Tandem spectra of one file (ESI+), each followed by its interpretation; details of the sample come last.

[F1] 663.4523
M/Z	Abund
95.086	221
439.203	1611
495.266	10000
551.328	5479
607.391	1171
Likely Tris(2,4-di-tert-butylphenyl)phosphate, CC(C)(C)c1ccc(OP(=O)(Oc2ccc(C(C)(C)C)cc2C(C)(C)C)Oc2ccc(C(C)(C)C)cc2C(C)(C)C)c(C(C)(C)C)c1 (C42H63O4P, [M+H]+). Estimated probability 0.80. Eluted at 65.1 min.
Structure candidates for C42H63O4P [M+H]+, most likely first: Tris(2,4-di-tert-butylphenyl)phosphate, CC(C)(C)c1ccc(OP(=O)(Oc2ccc(C(C)(C)C)cc2C(C)(C)C)Oc2ccc(C(C)(C)C)cc2C(C)(C)C)c(C(C)(C)C)c1 (0.80); tris(3,5-ditert-butylphenyl) phosphate, CC(C)(C)c1cc(OP(=O)(Oc2cc(C(C)(C)C)cc(C(C)(C)C)c2)Oc2cc(C(C)(C)C)cc(C(C)(C)C)c2)cc(C(C)(C)C)c1 (0.04); something else (0.16)
Annotated peaks: 439.203: C26H32O4P+; 495.266: C30H40O4P+; 551.328: C34H48O4P+; 607.391: C38H56O4P+ (loss of C4H8)

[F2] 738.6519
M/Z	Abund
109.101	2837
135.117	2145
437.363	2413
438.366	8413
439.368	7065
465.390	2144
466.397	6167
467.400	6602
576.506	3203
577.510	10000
By mass alone: 135.117 C10H15+, 109.101 C8H13+. No formula scored well. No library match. Eluted at 65.5 min.

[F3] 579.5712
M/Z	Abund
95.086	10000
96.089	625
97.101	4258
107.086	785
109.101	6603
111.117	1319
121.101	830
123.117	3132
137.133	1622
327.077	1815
Formula candidates: C38H75O3+ 0.73. The first would be C38H74O3 as [M+H]+. Under C38H75O3+: fragment formulas: 137.133 C10H17+, 123.117 C9H15+, 121.101 C9H13+, 111.117 C8H15+, 109.101 C8H13+, 107.086 C8H11+, 97.101 C7H13+, 95.086 C7H11+. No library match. Eluted at 65.2 min.

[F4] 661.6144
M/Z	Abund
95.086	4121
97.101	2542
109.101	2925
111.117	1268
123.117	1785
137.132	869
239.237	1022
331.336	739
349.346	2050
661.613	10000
Best ion formula, uncertain: C43H81O4+. Estimated probability 0.56. Eluted at 65.9 min.
Annotated peaks: 95.086: C7H11+; 97.101: C7H13+; 109.101: C8H13+; 111.117: C8H15+; 123.117: C9H15+; 137.132: C10H17+; 239.237: C16H31O+; 331.336: C24H43+; 349.346: C24H45O+; 661.613: precursor

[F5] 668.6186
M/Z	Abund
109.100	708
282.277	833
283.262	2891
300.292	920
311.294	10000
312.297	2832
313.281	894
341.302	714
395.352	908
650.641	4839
Best ion formula, uncertain: C41H82NO5+. Eluted at 64.2 min.

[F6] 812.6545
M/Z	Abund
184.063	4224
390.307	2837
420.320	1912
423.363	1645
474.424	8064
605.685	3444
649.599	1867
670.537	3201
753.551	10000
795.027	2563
Best ion formula, uncertain: C47H91NO7P+. A better scan would help confirm this. Eluted at 65.4 min.

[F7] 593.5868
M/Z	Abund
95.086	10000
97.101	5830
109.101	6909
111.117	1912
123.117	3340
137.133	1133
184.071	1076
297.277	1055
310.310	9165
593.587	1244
By mass alone: 137.133 C10H17+, 123.117 C9H15+, 111.117 C8H15+, 109.101 C8H13+, 97.101 C7H13+, 95.086 C7H11+. No formula scored well. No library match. Eluted at 66.0 min.

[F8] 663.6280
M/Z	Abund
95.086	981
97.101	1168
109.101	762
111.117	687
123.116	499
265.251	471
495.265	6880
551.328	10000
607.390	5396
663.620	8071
By mass alone: 111.117 C8H15+, 109.101 C8H13+, 97.101 C7H13+, 95.086 C7H11+. No formula scored well. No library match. Eluted at 66.1 min.

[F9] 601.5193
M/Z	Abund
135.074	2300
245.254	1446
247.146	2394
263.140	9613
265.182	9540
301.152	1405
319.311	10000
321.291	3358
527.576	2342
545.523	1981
Best ion formula, uncertain: C39H69O4+. A better scan would help confirm this. Eluted at 65.6 min.

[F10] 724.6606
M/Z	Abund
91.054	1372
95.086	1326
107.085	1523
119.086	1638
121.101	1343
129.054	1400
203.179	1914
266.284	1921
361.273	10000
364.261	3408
By mass alone: 121.101 C9H13+, 119.086 C9H11+, 107.085 C8H11+, 95.086 C7H11+, 91.054 C7H7+. No formula scored well. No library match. Eluted at 65.5 min.

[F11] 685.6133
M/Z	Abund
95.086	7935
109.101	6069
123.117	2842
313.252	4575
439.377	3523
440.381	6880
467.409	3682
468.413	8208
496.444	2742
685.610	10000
Best ion formula, uncertain: C45H81O4+. Estimated probability 0.53. Eluted at 65.1 min.
Annotated peaks: 95.086: C7H11+; 109.101: C8H13+; 123.117: C9H15+; 313.252: C22H33O+; 439.377: C27H51O4+; 467.409: C29H55O4+; 685.610: precursor

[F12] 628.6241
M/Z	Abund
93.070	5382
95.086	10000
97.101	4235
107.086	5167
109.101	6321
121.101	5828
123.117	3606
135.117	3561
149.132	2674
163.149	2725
Best ion formula, uncertain: C39H82NO4+. Estimated probability 0.55. Eluted at 66.2 min.
Annotated peaks: 93.070: C7H9+; 95.086: C7H11+; 97.101: C7H13+; 107.086: C8H11+; 109.101: C8H13+; 121.101: C9H13+; 123.117: C9H15+; 135.117: C10H15+; 149.132: C11H17+; 163.149: C12H19+

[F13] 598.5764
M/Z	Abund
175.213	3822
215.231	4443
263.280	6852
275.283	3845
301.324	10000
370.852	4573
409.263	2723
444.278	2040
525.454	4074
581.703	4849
Best ion formula, uncertain: C37H76NO4+. A better scan would help confirm this. Eluted at 64.4 min.

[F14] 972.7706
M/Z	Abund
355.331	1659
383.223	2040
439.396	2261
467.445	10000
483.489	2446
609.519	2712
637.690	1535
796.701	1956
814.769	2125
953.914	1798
A weak lead: Hex2Cer 43:0;O2, C55H107NO13, [M+H-H2O]+. Eluted at 66.3 min.

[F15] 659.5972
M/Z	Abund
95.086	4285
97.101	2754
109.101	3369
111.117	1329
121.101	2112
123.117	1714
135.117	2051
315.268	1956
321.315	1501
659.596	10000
Likely formula C43H80O5 ([M+H-H2O]+, ion C43H79O4+). Estimated probability 0.89. Eluted at 64.4 min.
Annotated peaks: 95.086: C7H11+; 97.101: C7H13+; 109.101: C8H13+; 111.117: C8H15+; 121.101: C9H13+; 123.117: C9H15+; 135.117: C10H15+; 315.268: C22H35O+; 321.315: C22H41O+; 659.596: precursor

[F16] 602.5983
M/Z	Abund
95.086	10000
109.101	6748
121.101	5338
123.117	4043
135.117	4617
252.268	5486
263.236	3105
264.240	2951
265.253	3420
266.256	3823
By mass alone: 135.117 C10H15+, 123.117 C9H15+, 121.101 C9H13+, 109.101 C8H13+, 95.086 C7H11+. No formula scored well. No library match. Eluted at 64.6 min.

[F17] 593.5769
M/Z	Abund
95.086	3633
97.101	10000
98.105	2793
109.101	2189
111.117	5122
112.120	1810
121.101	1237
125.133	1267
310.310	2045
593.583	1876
By mass alone: 125.133 C9H17+, 121.101 C9H13+, 111.117 C8H15+, 109.101 C8H13+, 97.101 C7H13+, 95.086 C7H11+. Formula candidates: C41H73N2+ 0.10. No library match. Eluted at 64.7 min.

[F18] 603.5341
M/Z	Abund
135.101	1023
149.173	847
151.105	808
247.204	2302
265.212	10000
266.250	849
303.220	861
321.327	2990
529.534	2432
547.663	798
Ion formula C39H71O4+; adduct and structure open. A better scan would help confirm this. Eluted at 65.7 min.

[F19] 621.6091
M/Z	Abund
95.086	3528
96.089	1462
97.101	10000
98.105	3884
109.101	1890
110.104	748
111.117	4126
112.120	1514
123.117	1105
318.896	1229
By mass alone: 123.117 C9H15+, 111.117 C8H15+, 109.101 C8H13+, 97.101 C7H13+, 95.086 C7H11+. No formula scored well. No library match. Eluted at 66.3 min.

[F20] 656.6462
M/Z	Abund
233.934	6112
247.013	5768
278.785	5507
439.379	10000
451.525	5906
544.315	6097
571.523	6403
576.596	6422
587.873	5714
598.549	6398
Reads as inorganic or metal-containing ion. Estimated probability 0.65. Eluted at 66.3 min.

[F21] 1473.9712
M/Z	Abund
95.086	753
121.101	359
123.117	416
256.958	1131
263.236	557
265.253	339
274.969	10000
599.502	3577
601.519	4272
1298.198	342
Probably CL 72:7, C81H144O17P2, as [M+Na]+. Estimated probability 0.72. Eluted at 64.4 min.
Annotated peaks: 95.086: C7H11+; 123.117: C9H15+; 256.958: C3H8NaO8P2+; 263.236: C18H31O+; 274.969: C3H10NaO9P2+

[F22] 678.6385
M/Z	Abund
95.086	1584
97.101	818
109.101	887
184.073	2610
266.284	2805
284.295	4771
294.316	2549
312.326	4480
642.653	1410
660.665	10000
By mass alone: 109.101 C8H13+, 97.101 C7H13+, 95.086 C7H11+. No formula scored well. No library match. Eluted at 65.2 min.

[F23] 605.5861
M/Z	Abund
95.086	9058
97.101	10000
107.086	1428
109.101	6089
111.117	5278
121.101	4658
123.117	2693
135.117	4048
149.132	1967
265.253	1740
Formula candidates: C40H77O3+ 0.71. The first would be C40H76O3 as [M+H]+. Under C40H77O3+: fragments: 265.253 C18H33O+, 149.132 C11H17+, 135.117 C10H15+, 123.117 C9H15+, 121.101 C9H13+, 111.117 C8H15+, 109.101 C8H13+, 107.086 C8H11+, 97.101 C7H13+, 95.086 C7H11+. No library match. Eluted at 65.6 min.

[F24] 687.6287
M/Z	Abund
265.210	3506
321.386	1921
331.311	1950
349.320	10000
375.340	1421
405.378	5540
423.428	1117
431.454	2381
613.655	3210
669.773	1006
Best ion formula, uncertain: C45H83O4+. Eluted at 66.0 min.

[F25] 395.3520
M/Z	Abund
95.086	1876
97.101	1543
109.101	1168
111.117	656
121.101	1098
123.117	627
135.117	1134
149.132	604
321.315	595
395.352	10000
A weak lead: MG 22:1, C25H48O4, [M+H-H2O]+. Estimated probability 0.93. Eluted at 66.2 min.
Annotated peaks: 95.086: C7H11+; 97.101: C7H13+; 109.101: C8H13+; 111.117: C8H15+; 121.101: C9H13+; 123.117: C9H15+; 135.117: C10H15+; 149.132: C11H17+; 321.315: C22H41O+ (loss of C3H6O2); 395.352: precursor

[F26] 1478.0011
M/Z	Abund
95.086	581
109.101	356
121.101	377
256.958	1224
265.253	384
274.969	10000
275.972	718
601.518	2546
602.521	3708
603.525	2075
A weak lead: CL 72:5, C81H148O17P2, [M+Na]+. Estimated probability 0.56. Eluted at 65.0 min.
Annotated peaks: 95.086: C7H11+; 256.958: C3H8NaO8P2+; 274.969: C3H10NaO9P2+

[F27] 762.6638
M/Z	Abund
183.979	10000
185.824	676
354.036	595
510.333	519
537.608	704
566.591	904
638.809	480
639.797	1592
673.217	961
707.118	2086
Ion formula C47H88NO6+; adduct and structure open. A better scan would help confirm this. Eluted at 65.7 min.

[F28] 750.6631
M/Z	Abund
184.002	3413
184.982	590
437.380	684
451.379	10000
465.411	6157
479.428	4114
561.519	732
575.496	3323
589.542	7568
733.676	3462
Best ion formula, uncertain: C46H88NO6+. Eluted at 66.2 min.

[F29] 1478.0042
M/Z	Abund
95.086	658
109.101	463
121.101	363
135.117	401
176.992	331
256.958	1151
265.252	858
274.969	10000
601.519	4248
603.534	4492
A weak lead: CL 72:5, C81H148O17P2, [M+Na]+. Estimated probability 0.58. Eluted at 66.0 min.
Annotated peaks: 95.086: C7H11+; 109.101: C8H13+; 135.117: C10H15+; 256.958: C3H8NaO8P2+; 265.252: C18H33O+; 274.969: C3H10NaO9P2+

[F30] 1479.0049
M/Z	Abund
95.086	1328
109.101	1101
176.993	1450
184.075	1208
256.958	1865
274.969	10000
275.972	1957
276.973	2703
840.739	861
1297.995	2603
By mass alone: 109.101 C8H13+, 95.086 C7H11+. No formula scored well. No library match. Eluted at 65.3 min.

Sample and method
Sample origin: Homo sapiens
Mass spectrometer: LTQ Orbitrap Velos
Sample metadata: treatment: mock infection; material: cultured lung cells, lipid extract; extract: MPLEx chloroform/methanol, organic phase (lipids); method: lipidomics LC-MS/MS, positive mode, C18 column, LTQ Orbitrap Velos; strain: Calu-3; time: 36 h
Data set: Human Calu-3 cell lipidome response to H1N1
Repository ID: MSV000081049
